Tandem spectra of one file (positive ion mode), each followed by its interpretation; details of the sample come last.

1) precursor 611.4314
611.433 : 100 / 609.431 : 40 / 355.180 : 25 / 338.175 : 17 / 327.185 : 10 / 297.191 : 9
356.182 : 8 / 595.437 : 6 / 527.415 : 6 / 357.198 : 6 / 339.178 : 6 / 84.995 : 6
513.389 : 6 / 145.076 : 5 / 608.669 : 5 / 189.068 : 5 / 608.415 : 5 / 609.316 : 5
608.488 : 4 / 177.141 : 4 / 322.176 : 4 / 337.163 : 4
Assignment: Not annotated. Retention 9.7 min.

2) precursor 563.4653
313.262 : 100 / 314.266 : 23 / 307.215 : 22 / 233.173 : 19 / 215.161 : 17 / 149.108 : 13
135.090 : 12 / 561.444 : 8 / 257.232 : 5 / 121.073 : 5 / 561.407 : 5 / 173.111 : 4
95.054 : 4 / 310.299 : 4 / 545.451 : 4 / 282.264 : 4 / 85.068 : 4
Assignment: Candidate ion formulas, none certain: C30H63N2O7+ (37% of fragment height). Retention 9.6 min.

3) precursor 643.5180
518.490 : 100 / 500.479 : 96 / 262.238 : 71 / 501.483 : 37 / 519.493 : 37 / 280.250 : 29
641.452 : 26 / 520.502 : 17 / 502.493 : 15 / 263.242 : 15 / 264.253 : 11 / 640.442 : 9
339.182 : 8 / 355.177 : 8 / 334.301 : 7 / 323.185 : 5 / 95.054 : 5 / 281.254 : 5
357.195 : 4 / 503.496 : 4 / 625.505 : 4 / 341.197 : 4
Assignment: Ion formula probably C36H72N2O5P+. Another ion of the same compound would help confirm this. Retention 9.5 min.

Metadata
Sample origin: Sarcophyton glaucum
Instrument: maXis
Preparation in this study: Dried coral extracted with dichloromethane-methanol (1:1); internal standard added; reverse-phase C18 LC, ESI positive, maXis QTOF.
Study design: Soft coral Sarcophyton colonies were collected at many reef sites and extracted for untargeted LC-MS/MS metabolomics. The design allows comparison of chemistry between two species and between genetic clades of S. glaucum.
Genotype: clade D
Method: C18 reverse phase, ESI positive, maXis
Material: soft coral tissue, dried
Extract: dichloromethane-methanol (1:1)
Latitude and longitude as deposited: 7.54 N, 134.47 E
Dataset: Sarcophyton coral samples from Palau
MassIVE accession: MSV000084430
